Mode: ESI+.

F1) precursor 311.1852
279.1584 33
279.1004 34
261.1499 35 C16H21O3+
251.1444 26
237.1122 51 C13H17O4+
233.1534 30 C15H21O2+
219.1384 31 C14H19O2+
209.1166 100
203.1066 33
193.1224 36 C12H17O2+
187.1118 26
177.0909 51 C11H13O2+
159.1169 33
157.1014 26
149.0962 47 C10H13O+
145.1011 33
143.0856 25 C11H11+
135.0807 30 C9H11O+
133.1014 44
131.0859 29 C10H11+
121.1014 29
119.0858 32 C9H11+
109.1015 33 C8H13+
109.0652 31 C7H9O+
107.0858 39 C8H11+
95.0860 37 C7H11+
93.0705 28 C7H9+
81.0706 31 C6H9+
Assignment: Likely formula C17H26O5 ([M+H]+, ion C17H27O5+). Estimated probability 0.83. tR 9.5 min.

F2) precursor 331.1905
331.1903 100 C20H27O4+ (precursor)
313.1796 47 C20H25O3+
299.1244 23
285.1851 28 C19H25O2+
271.1689 25
270.2697 98
269.2670 26
267.1747 20 C19H23O+
225.1277 19 C16H17O+
201.1274 19 C14H17O+
197.1320 19 C15H17+
185.1324 18 C14H17+
183.1166 20 C14H15+
171.1169 23 C13H15+
159.1171 21
151.0757 18 C9H11O2+
147.1170 21 C11H15+
145.1013 23
133.1011 24
121.1015 19
119.0858 27 C9H11+
111.0444 22 C6H7O2+
109.1014 23 C8H13+
107.0860 26 C8H11+
105.0702 23 C8H9+
95.0860 19 C7H11+
93.0704 19 C7H9+
81.0705 23 C6H9+
Assignment: The ion is C20H27O4+. Estimated probability 1.00. tR 9.7 min.

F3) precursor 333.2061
333.2065 93 C20H29O4+ (precursor)
315.1958 86 C20H27O3+
297.1853 37 C20H25O2+
287.1990 50
287.1280 100
273.1834 37
273.1513 29
227.1067 27
213.1272 28 C15H17O+
199.1118 27 C14H15O+
187.1117 35 C13H15O+
185.1327 30 C14H17+
185.0961 36 C13H13O+
173.1329 36 C13H17+
171.1170 37 C13H15+
159.1169 33
157.1012 30
145.1013 42
135.1170 32 C10H15+
133.1011 31
121.1014 38
119.0858 37 C9H11+
109.1015 28 C8H13+
107.0860 43 C8H11+
105.0702 32 C8H9+
95.0861 45 C7H11+
93.0704 31 C7H9+
81.0705 30 C6H9+
Assignment: The ion is C20H29O4+. Estimated probability 1.00. tR 9.7 min.

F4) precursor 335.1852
335.1855 100 C19H27O5+ (precursor)
317.2113 25
317.1747 40 C19H25O4+
303.1588 72
299.1639 25 C19H23O3+
289.1797 27 C18H25O3+
275.1646 25 C17H23O3+
271.1696 28 C18H23O2+
257.1539 28 C17H21O2+
243.1380 31 C16H19O2+
233.1169 71 C14H17O3+
229.1232 24 C15H17O2+
197.1328 23 C15H17+
173.1326 24 C13H17+
169.1012 23 C13H13+
159.1167 26
157.1015 23
145.1013 29
133.1012 27
123.0808 23 C8H11O+
121.1015 26
119.0858 30 C9H11+
109.1014 25 C8H13+
107.0860 31 C8H11+
97.0289 43 C5H5O2+
95.0860 26 C7H11+
93.0703 26 C7H9+
81.0705 23 C6H9+
Assignment: The ion is C19H27O5+. Estimated probability 1.00. tR 8.7 min.

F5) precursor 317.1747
317.1745 100 C19H25O4+ (precursor)
299.2005 46
299.1643 40 C19H23O3+
271.1695 41 C18H23O2+
257.1534 31 C17H21O2+
243.1376 23 C16H19O2+
239.1434 26 C17H19O+
225.1271 25 C16H17O+
211.1486 22 C16H19+
197.1326 22 C15H17+
175.1119 18 C12H15O+
173.1325 20 C13H17+
171.1167 23 C13H15+
169.1013 19 C13H13+
161.0961 18
159.1170 27
157.1016 26
145.1014 28
135.0806 19 C9H11O+
133.1013 28
121.1015 22
119.0858 26 C9H11+
109.1015 22 C8H13+
109.0651 18 C7H9O+
107.0860 32 C8H11+
95.0860 23 C7H11+
93.0703 22 C7H9+
81.0705 21 C6H9+
Assignment: The ion is C19H25O4+. Estimated probability 1.00. tR 9.6 min.

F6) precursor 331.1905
331.1909 100 C20H27O4+ (precursor)
313.1802 51 C20H25O3+
313.1437 18
295.1697 16 C20H23O2+
285.1844 54
271.1686 22
267.1739 19
257.1165 17
253.1594 15 C18H21O+
229.1228 17 C15H17O2+
225.1637 15 C17H21+
225.1278 21 C16H17O+
211.1124 15 C15H15O+
203.1068 15 C13H15O2+
197.1322 14 C15H17+
183.1167 20 C14H15+
173.0965 18
171.1170 19 C13H15+
157.1011 20
151.0753 14 C9H11O2+
145.1012 17
133.1013 20
121.1014 16
119.0859 20 C9H11+
109.0651 15 C7H9O+
107.0858 19 C8H11+
105.0703 16 C8H9+
81.0705 16 C6H9+
Assignment: The ion is C20H27O4+. Estimated probability 1.00. tR 9.2 min.

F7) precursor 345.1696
345.1690 100 C20H25O5+ (precursor)
327.1960 21
327.1606 46 C20H23O4+
299.1646 33 C19H23O3+
285.1490 26 C18H21O3+
281.1537 22 C19H21O2+
242.2389 52
241.2356 24
239.1440 20 C17H19O+
225.1275 29 C16H17O+
197.1323 26 C15H17+
185.0959 21 C13H13O+
173.0964 23
171.1165 25 C13H15+
169.1023 24 C13H13+
157.1013 39
155.1063 20 C9H15O2+
147.1169 20 C11H15+
131.0855 22 C10H11+
127.0580 20
119.0859 24 C9H11+
111.0809 25 C7H11O+
107.0860 29 C8H11+
105.0703 26 C8H9+
101.0425 57
95.0861 30 C7H11+
93.0704 29 C7H9+
81.0704 21 C6H9+
Assignment: The ion is C20H25O5+. This scan alone may not settle the call. Estimated probability 0.97. tR 8.5 min.

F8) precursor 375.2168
375.2167 100 C22H31O5+ (precursor)
357.2104 50
357.1684 60
339.1958 37 C22H27O3+
329.1745 50 C20H25O4+
311.2004 41 C21H27O2+
297.1484 43 C19H21O3+
283.1693 34 C19H23O2+
269.1544 41 C18H21O2+
251.1429 31
197.1326 32 C15H17+
173.0965 39
171.1166 37 C13H15+
163.0757 33 C10H11O2+
159.1173 31
157.1016 32
149.0962 30 C10H13O+
145.1014 49
133.1012 40
131.0862 41 C10H11+
121.1013 39
119.0856 48 C9H11+
109.0653 34 C7H9O+
107.0860 35 C8H11+
105.0702 34 C8H9+
95.0860 33 C7H11+
93.0705 34 C7H9+
81.0705 35 C6H9+
Assignment: The ion is C22H31O5+. This scan alone may not settle the call. Estimated probability 0.97. tR 9.0 min.

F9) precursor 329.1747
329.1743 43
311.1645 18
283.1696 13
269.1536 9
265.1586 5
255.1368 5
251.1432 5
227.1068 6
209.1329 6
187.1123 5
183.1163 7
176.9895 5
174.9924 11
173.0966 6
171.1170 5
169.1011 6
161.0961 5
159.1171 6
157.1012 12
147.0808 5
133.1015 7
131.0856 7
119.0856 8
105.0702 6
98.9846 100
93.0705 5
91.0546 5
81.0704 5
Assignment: The ion is C20H25O4+. Much of the strong signal is not assigned to this ion. tR 9.3 min.

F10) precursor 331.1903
331.1908 100 C20H27O4+ (precursor)
313.1802 42 C20H25O3+
295.1697 21 C20H23O2+
285.1851 30 C19H25O2+
271.1697 23 C18H23O2+
229.1225 18 C15H17O2+
225.1279 13 C16H17O+
211.1122 17 C15H15O+
197.1320 15 C15H17+
187.1114 14 C13H15O+
185.1324 15 C14H17+
183.1166 19 C14H15+
175.1115 13 C12H15O+
171.1169 23 C13H15+
169.1013 15 C13H13+
159.1169 15
157.1012 20
145.1012 18
143.0856 13 C11H11+
133.1013 19
121.1014 14
119.0856 21 C9H11+
109.0650 13 C7H9O+
107.0861 18 C8H11+
105.0703 17 C8H9+
98.9846 95
95.0861 15 C7H11+
93.0705 16 C7H9+
Assignment: The ion is C20H27O4+. Estimated probability 0.99. tR 9.3 min.

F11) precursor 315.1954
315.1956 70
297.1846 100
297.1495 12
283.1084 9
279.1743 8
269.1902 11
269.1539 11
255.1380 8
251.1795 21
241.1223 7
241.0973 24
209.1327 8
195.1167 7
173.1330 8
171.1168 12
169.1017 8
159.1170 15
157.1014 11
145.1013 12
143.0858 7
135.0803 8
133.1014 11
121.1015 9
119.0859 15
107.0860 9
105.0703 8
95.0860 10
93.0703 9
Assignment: The ion is C20H27O3+. tR 9.1 min.

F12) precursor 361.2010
361.2009 100 C21H29O5+ (precursor)
343.1907 41 C21H27O4+
343.1537 24
329.1754 30 C20H25O4+
325.1800 29 C21H25O3+
315.1959 23 C20H27O3+
301.1803 26 C19H25O3+
297.1848 25 C20H25O2+
283.1697 27 C19H23O2+
241.1222 24 C16H17O2+
228.2232 76
227.2203 56
226.2168 47
183.1169 23 C14H15+
171.1171 26 C13H15+
169.1016 24 C13H13+
159.1170 30
157.1012 25
145.1016 38
135.0806 22 C9H11O+
133.1012 28
119.0858 31 C9H11+
109.1014 27 C8H13+
107.0859 30 C8H11+
105.0703 23 C8H9+
95.0861 21 C7H11+
93.0702 25 C7H9+
81.0706 26 C6H9+
Assignment: The ion is C21H29O5+. Estimated probability 0.91. tR 9.0 min.

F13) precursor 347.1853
347.1847 100 C20H27O5+ (precursor)
329.1806 68
311.1652 29 C20H23O3+
311.1335 35
301.1805 40 C19H25O3+
287.1643 44 C18H23O3+
283.1698 35 C19H23O2+
275.1637 46
269.1538 35 C18H21O2+
241.1591 32 C17H21O+
231.1379 30 C15H19O2+
213.1279 30 C15H17O+
173.0963 31
161.0961 30
159.1171 32
157.1010 30
145.1013 41
133.1013 40
131.0857 32 C10H11+
121.1013 42
119.0859 35 C9H11+
109.1015 32 C8H13+
107.0860 35 C8H11+
105.0704 31 C8H9+
97.0654 28 C6H9O+
95.0860 30 C7H11+
93.0705 63 C7H9+
81.0706 31 C6H9+
Assignment: The ion is C20H27O5+. Estimated probability 1.00. tR 8.6 min.

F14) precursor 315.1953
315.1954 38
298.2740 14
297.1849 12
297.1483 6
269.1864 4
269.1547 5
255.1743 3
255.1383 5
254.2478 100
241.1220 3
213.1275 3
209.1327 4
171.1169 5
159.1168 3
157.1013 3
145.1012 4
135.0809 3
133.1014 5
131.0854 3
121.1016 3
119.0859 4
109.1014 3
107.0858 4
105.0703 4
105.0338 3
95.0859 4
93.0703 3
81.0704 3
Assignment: The ion is C20H27O3+. Much of the strong signal is not assigned to this ion. tR 9.4 min.

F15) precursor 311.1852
293.1754 6 C17H25O4+
275.1646 5 C17H23O3+
255.1206 5
251.1641 100 C15H23O3+
237.1113 32
219.1372 7
209.1171 49 C12H17O3+
207.1378 28 C13H19O2+
191.1068 7 C12H15O2+
179.1431 25 C12H19O+
173.0962 5
165.0914 6 C10H13O2+
161.1327 5 C12H17+
159.1170 6
153.0547 5 C8H9O3+
149.0960 6 C10H13O+
145.1013 7
133.1016 6
131.0853 5 C10H11+
123.0808 12 C8H11O+
121.1012 8
119.0858 7 C9H11+
111.0444 5 C6H7O2+
109.0651 9 C7H9O+
107.0859 8 C8H11+
105.0704 5 C8H9+
95.0860 8 C7H11+
93.0704 4 C7H9+
Assignment: Likely formula C17H26O5 ([M+H]+, ion C17H27O5+). Estimated probability 0.77. tR 9.3 min.

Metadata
Source given for the study: environmental samples
Acquired on: Q Exactive
Preparation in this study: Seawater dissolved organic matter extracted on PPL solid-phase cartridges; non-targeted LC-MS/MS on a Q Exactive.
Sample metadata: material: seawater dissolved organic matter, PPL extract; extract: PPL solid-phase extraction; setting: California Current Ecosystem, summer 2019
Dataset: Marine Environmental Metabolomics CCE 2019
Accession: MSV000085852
